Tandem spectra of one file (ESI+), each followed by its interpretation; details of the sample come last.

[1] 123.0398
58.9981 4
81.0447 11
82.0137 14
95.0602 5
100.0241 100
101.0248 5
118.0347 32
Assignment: Probably not a sample metabolite as such: magnesium adduct ion, MgC4H7N2O+. RT = 14 s

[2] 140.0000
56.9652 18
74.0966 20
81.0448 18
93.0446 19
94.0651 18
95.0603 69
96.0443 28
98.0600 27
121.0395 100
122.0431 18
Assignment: Unassigned. RT = 15 s

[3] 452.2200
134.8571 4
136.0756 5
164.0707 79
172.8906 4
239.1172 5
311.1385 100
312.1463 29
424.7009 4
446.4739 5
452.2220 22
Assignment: No confident match or formula. RT = 189 s

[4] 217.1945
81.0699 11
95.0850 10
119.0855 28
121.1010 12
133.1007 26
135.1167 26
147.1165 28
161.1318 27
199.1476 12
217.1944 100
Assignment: Ion formula C16H25+; adduct and structure open. This scan alone may not settle the call. RT = 273 s.
Peaks:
- 81.0699 C6H9+
- 95.0850 C7H11+
- 119.0855 C9H11+ (C7H14 lost)
- 121.1010 C9H13+ (C7H12 lost)
- 133.1007 C10H13+ (C6H12 lost)
- 135.1167 C10H15+ (C6H10 lost)
- 147.1165 C11H15+ (C5H10 lost)
- 161.1318 C12H17+ (C4H8 lost)
- 217.1944 C16H25+ precursor

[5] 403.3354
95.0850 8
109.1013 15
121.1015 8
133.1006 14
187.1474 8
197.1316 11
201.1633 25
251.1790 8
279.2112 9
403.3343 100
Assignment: Ion formula probably C30H43+. RT = 436 s.
Peaks:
- 95.0850 C7H11+
- 109.1013 C8H13+
- 121.1015 C9H13+
- 133.1006 C10H13+
- 187.1474 C14H19+
- 197.1316 C15H17+
- 201.1633 C15H21+
- 251.1790 C19H23+
- 279.2112 C21H27+
- 403.3343 C30H43+ precursor

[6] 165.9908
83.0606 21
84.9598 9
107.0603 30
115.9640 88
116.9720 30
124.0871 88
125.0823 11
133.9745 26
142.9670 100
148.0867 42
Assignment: Not annotated. RT = 482 s

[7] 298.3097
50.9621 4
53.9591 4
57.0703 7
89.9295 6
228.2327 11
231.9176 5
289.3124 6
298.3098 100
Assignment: Ion formula C19H40NO+; adduct and structure open. RT = 494 s

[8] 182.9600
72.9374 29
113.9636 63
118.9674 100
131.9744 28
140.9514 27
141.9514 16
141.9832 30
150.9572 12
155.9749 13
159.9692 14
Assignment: Likely inorganic or metal-containing ion. RT = 721 s

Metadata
Source: Mus musculus
MS platform: Q Exactive
Run details: social defeat: SD; treatment: heat-killed Mycobacterium vaccae immunization (vs vehicle); latitude and longitude as deposited: 40.10 N, 107.25 W; setting: chronic disruption of rhythms; material: feces; time: day 48; method: C18 reverse phase, positive mode, Q Exactive; strain: C57BL/6N
Data set: ONR Primary - Stool
